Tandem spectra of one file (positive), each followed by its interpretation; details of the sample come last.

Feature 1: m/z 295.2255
> 50 % | 67.055 [C5H7+] 69.070 [C5H9+] 81.070 [C6H9+] 93.070 [C7H9+] 95.085 [C7H11+] 109.101 [C8H13+] 277.216 [C18H29O2+ (H2O lost)] 295.226 [precursor]
10–50 % | 57.070 [C4H9+] 71.086 [C5H11+] 79.054 [C6H7+] 83.086 [C6H11+] 85.028 [C4H5O2+] 97.101 [C7H13+] 99.080 [C6H11O+] 105.070 [C8H9+] 107.086 [C8H11+] 119.085 [C9H11+] 121.101 [C9H13+] 123.044 [C7H7O2+] 133.065 [C9H9O+] 133.101 [C10H13+] 135.117 [C10H15+] 147.117 [C11H15+] 151.112 [C10H15O+] 161.133 [C12H17+] 221.117 250.252
ID: Likely formula C18H30O3 ([M+H]+, ion C18H31O3+). Class: Fatty Acyls. Confidence 0.80. It comes off at 4.8 min.

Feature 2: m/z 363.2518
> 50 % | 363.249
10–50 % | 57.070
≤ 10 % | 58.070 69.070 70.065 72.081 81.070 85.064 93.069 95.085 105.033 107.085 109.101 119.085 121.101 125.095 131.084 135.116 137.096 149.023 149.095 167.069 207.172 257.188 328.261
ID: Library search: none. Formula: undetermined. Low-mass fragments fit 135.116 C10H15+, 121.101 C9H13+, 119.085 C9H11+, 109.101 C8H13+, 107.085 C8H11+, 95.085 C7H11+, 93.069 C7H9+, 81.070 C6H9+, 72.081 C4H10N+, 70.065 C4H8N+, 69.070 C5H9+, 57.070 C4H9+. It comes off at 4.8 min.

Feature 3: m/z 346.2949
> 50 % | 81.070 [C6H9+] 95.086 [C7H11+] 109.101 [C8H13+] 121.101 [C9H13+] 165.092 [C10H13O2+]
10–50 % | 67.054 [C5H7+] 69.070 [C5H9+] 83.086 [C6H11+] 86.060 87.015 93.070 [C7H9+] 97.101 [C7H13+] 107.085 [C8H11+] 111.080 [C7H11O+] 119.085 [C9H11+] 123.080 [C8H11O+] 123.117 [C9H15+] 132.066 133.101 [C10H13+] 139.111 [C9H15O+] 147.116 [C11H15+] 149.133 [C11H17+] 177.127 [C12H17O+] 203.107 309.124 311.197 328.281 329.210
ID: The ion is C19H40NO4+. A better scan would help confirm this. Confidence 0.94. It comes off at 4.8 min.

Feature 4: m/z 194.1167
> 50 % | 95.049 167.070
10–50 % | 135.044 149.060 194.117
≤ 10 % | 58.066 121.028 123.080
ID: The ion is C11H16NO2+. It comes off at 4.8 min.

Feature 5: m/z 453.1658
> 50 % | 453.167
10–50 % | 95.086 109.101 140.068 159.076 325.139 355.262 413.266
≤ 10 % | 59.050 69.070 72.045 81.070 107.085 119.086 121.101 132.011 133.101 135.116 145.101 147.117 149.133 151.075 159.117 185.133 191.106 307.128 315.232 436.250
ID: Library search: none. Formula: undetermined. Low-mass fragments fit 159.117 C12H15+, 149.133 C11H17+, 147.117 C11H15+, 145.101 C11H13+, 135.116 C10H15+, 133.101 C10H13+, 121.101 C9H13+, 119.086 C9H11+, 109.101 C8H13+, 107.085 C8H11+, 95.086 C7H11+, 81.070 C6H9+, 72.045 C3H6NO+, 69.070 C5H9+, 59.050 C3H7O+. It comes off at 4.8 min.

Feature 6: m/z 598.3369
> 50 % | 162.055 208.060
10–50 % | 190.050 355.263
≤ 10 % | 163.058 209.064 356.266
ID: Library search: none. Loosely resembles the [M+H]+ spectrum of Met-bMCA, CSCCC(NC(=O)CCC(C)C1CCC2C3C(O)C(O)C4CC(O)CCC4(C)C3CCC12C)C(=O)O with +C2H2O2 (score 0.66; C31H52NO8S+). Formula: undetermined. It comes off at 4.8 min.

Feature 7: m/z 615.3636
> 50 % | 162.055 [C9H8NO2+] 208.060 [C10H10NO4+]
10–50 % | 190.050 [C10H8NO3+] 355.263 [C24H35O2+]
≤ 10 % | 163.058 209.064 356.267
ID: Ion formula probably C34H51N2O8+. Class: Steroids and steroid derivatives. Confidence 0.65. It comes off at 4.8 min.

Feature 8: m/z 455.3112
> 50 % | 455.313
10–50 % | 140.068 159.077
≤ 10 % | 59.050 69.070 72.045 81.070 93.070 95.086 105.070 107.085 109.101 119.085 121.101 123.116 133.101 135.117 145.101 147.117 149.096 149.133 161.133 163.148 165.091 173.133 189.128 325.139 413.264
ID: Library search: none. Formula: undetermined. Low-mass fragments fit 173.133 C13H17+, 163.148 C12H19+, 161.133 C12H17+, 149.133 C11H17+, 147.117 C11H15+, 145.101 C11H13+, 135.117 C10H15+, 133.101 C10H13+, 123.116 C9H15+, 121.101 C9H13+, 119.085 C9H11+, 109.101 C8H13+, 107.085 C8H11+, 105.070 C8H9+, 95.086 C7H11+, 93.070 C7H9+, 81.070 C6H9+, 72.045 C3H6NO+, 69.070 C5H9+, 59.050 C3H7O+. It comes off at 4.9 min.

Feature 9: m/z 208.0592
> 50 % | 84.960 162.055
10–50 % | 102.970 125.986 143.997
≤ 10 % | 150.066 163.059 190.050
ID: Likely formula C10H9NO4 ([M+H]+, ion C10H10NO4+). Some main peaks are unassigned, so the spectrum may be mixed. It comes off at 4.9 min.

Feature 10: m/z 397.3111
> 50 % | 81.070 [C6H9+] 95.086 [C7H11+] 107.085 [C8H11+] 109.101 [C8H13+] 119.086 [C9H11+] 379.305 397.311 [precursor]
10–50 % | 67.055 [C5H7+] 69.070 [C5H9+] 118.086 121.101 [C9H13+] 123.117 [C9H15+] 131.085 [C10H11+] 133.101 [C10H13+] 135.117 [C10H15+] 147.116 [C11H15+] 149.096 [C10H13O+] 149.133 [C11H17+] 159.117 [C12H15+] 161.132 [C12H17+] 173.133 [C13H17+] 199.148 [C15H19+] 211.148 [C16H19+] 253.195 [C19H25+] 315.230 [C21H31O2+ (C6H10 lost)] 357.281 [C24H37O2+ (C3H4 lost)] 361.289 [C27H37+ (2 H2O lost)] 380.306
ID: The ion is C27H41O2+. Confidence 0.97. It comes off at 4.9 min.

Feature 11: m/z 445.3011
> 50 % | 445.302 [precursor]
10–50 % | 95.086 [C7H11+] 119.085 [C9H11+] 191.106 [C12H15O2+]
≤ 10 % | 69.070 [C5H9+] 81.070 [C6H9+] 83.086 [C6H11+] 85.029 [C4H5O2+] 97.101 [C7H13+] 107.085 [C8H11+] 109.101 [C8H13+] 120.081 121.101 [C9H13+] 123.117 [C9H15+] 133.101 [C10H13+] 135.080 [C9H11O+] 135.116 [C10H15+] 145.101 [C11H13+] 147.117 [C11H15+] 149.096 [C10H13O+] 151.075 [C9H11O2+] 153.099 [C6H14N2NaO+] 159.117 [C12H15+] 161.133 [C12H17+] 175.111 [C12H15O+] 189.127 [C13H17O+] 192.110 427.319
ID: Ion formula probably C24H42N2NaO4+. This ion alone may not settle the call. Confidence 0.75. It comes off at 4.9 min.

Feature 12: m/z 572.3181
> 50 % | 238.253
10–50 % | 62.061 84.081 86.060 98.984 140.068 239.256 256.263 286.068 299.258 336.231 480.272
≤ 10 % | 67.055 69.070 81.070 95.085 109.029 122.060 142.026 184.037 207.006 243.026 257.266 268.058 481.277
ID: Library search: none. Formula: undetermined. Low-mass fragments fit 95.085 C7H11+, 86.060 C4H8NO+, 84.081 C5H10N+, 81.070 C6H9+, 62.061 C2H8NO+. It comes off at 4.9 min.

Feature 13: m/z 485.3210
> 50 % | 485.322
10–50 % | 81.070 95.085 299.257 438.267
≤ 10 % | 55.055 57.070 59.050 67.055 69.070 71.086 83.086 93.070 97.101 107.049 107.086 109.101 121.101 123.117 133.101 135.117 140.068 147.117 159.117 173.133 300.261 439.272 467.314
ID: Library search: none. Formula: undetermined. Low-mass fragments fit 173.133 C13H17+, 159.117 C12H15+, 147.117 C11H15+, 135.117 C10H15+, 133.101 C10H13+, 123.117 C9H15+, 121.101 C9H13+, 109.101 C8H13+, 107.086 C8H11+, 97.101 C7H13+, 95.085 C7H11+, 93.070 C7H9+, 83.086 C6H11+, 81.070 C6H9+, 71.086 C5H11+, 69.070 C5H9+, 67.055 C5H7+, 59.050 C3H7O+, 57.070 C4H9+, 55.055 C4H7+. It comes off at 4.9 min.

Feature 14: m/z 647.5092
> 50 % | 279.231 [C18H31O2+]
10–50 % | 67.055 [C5H7+] 81.070 [C6H9+] 95.086 [C7H11+] 109.101 [C8H13+] 121.101 [C9H13+] 123.117 [C9H15+] 243.211 [C18H27+] 261.221 [C18H29O+] 280.235 297.242 [C18H33O3+]
≤ 10 % | 69.070 [C5H9+] 83.086 [C6H11+] 93.070 [C7H9+] 97.101 [C7H13+] 107.085 [C8H11+] 119.085 [C9H11+] 133.101 [C10H13+] 135.117 [C10H15+] 137.132 [C10H17+] 147.117 [C11H15+] 149.133 [C11H17+] 161.133 [C12H17+] 165.127 [C11H17O+] 173.133 [C13H17+] 179.143 [C12H19O+] 298.245 315.253 [C18H35O4+]
ID: Ion formula probably C36H71O9+. This ion alone may not settle the call. Confidence 0.82. It comes off at 4.9 min.

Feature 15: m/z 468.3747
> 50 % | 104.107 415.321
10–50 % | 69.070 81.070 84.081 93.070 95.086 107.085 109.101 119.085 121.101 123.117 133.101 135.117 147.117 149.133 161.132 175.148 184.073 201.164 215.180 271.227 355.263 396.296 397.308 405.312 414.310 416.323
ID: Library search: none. Formula: undetermined. Low-mass fragments fit 161.132 C12H17+, 149.133 C11H17+, 147.117 C11H15+, 135.117 C10H15+, 133.101 C10H13+, 123.117 C9H15+, 121.101 C9H13+, 119.085 C9H11+, 109.101 C8H13+, 107.085 C8H11+, 104.107 C5H14NO+, 95.086 C7H11+, 93.070 C7H9+, 84.081 C5H10N+, 81.070 C6H9+, 69.070 C5H9+. Possible markers: 104.107 (choline). It comes off at 4.9 min.

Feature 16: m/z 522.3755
> 50 % | 85.028 [C4H5O2+] 123.044 [C7H7O2+] 522.380 [precursor]
10–50 % | 60.081 [C3H10N+] 81.070 [C6H9+] 84.081 [C5H10N+] 95.086 [C7H11+] 107.085 [C8H11+] 109.101 [C8H13+] 137.059 [C8H9O2+] 149.096 [C10H13O+] 189.127 [C13H17O+] 361.274 [C23H37O3+]
≤ 10 % | 59.061 67.055 [C5H7+] 69.070 [C5H9+] 70.065 [C4H8N+] 93.070 [C7H9+] 121.101 [C9H13+] 130.087 [C6H12NO2+] 133.101 [C10H13+] 135.117 [C10H15+] 144.102 [C7H14NO2+] 161.133 [C12H17+] 163.075 [C10H11O2+] 373.273 [C24H37O3+] 463.304 [C27H43O6+ (C3H9N lost)]
ID: Likely formula C30H51NO6 ([M+H]+, ion C30H52NO6+). Confidence 0.81. It comes off at 4.9 min.
Chance of each structure for C30H51NO6 [M+H]+: 13% C[N+](C)(C)CC(CC(=O)[O-])OC(=O)CCCCCCCCCCCCCCCCc1cc(O)cc(O)c1 (in silico) | 4% CC(CCCCCCCCCCCCCCc1cc(O)cc(O)c1)C(=O)OC(CC(=O)[O-])C[N+](C)(C)C (in silico) | 83% not listed

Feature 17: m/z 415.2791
> 50 % | 415.281 [precursor]
10–50 % | 119.085 [C9H11+] 357.279 [C24H37O2+ (H3NaO2 lost)]
≤ 10 % | 81.070 [C6H9+] 93.070 [C7H9+] 95.086 [C7H11+] 105.070 [C8H9+] 107.085 [C8H11+] 109.101 [C8H13+] 120.089 121.101 [C9H13+] 133.101 [C10H13+] 135.117 [C10H15+] 145.101 [C11H13+] 147.117 [C11H15+] 149.133 [C11H17+] 159.117 [C12H15+] 161.132 [C12H17+] 175.148 [C13H19+] 189.164 [C14H21+] 195.138 [C12H19O2+] 201.163 [C15H21+] 215.179 [C16H23+] 339.268 [C24H35O+ (H5NaO3 lost)] 355.263 356.266 397.310 398.315
ID: Tentatively Deoxycholic acid, CC(CCC(=O)O)C1CCC2C3CCC4CC(O)CCC4(C)C3CC(O)C12C (C24H40O4, [M+Na]+). Confidence 0.63. It comes off at 5.0 min.
Chance of each structure for C24H40O4 [M+Na]+: 63% Deoxycholic acid, CC(CCC(=O)O)C1CCC2C3CCC4CC(O)CCC4(C)C3CC(O)C12C | 37% not listed

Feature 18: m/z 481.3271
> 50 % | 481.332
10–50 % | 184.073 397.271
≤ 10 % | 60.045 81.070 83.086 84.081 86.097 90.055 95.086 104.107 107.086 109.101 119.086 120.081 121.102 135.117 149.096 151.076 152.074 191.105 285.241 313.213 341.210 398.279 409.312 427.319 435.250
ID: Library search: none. Formula: undetermined. Low-mass fragments fit 151.076 C9H11O2+, 135.117 C10H15+, 121.102 C9H13+, 119.086 C9H11+, 109.101 C8H13+, 107.086 C8H11+, 104.107 C5H14NO+, 95.086 C7H11+, 90.055 C3H8NO2+, 86.097 C5H12N+, 84.081 C5H10N+, 83.086 C6H11+, 81.070 C6H9+, 60.045 C2H6NO+. Possible markers: 104.107 (choline), 84.081 (lysine or pipecolate immonium). It comes off at 5.0 min.

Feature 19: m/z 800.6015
> 50 % | 355.263 [C24H35O2+] 373.274 [C24H37O3+] 408.311 [C24H42NO4+]
10–50 % | 337.252 [C24H33O+] 356.267 357.279 [C24H37O2+] 374.276 409.311 [C28H41O2+]
≤ 10 % | 213.164 [C16H21+] 319.241 [C24H31+] 338.255 358.281
ID: Ion formula probably C48H82NO8+. This ion alone may not settle the call. Confidence 0.76. It comes off at 5.0 min.

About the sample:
Source: Mus musculus
Instrument: Q Exactive
Preparation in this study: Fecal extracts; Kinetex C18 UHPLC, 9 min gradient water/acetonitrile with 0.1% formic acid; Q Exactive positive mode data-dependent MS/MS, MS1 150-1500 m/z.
Material: feces
Strain: C57BL/6N
Method: C18 UHPLC, Q Exactive, positive mode
Title: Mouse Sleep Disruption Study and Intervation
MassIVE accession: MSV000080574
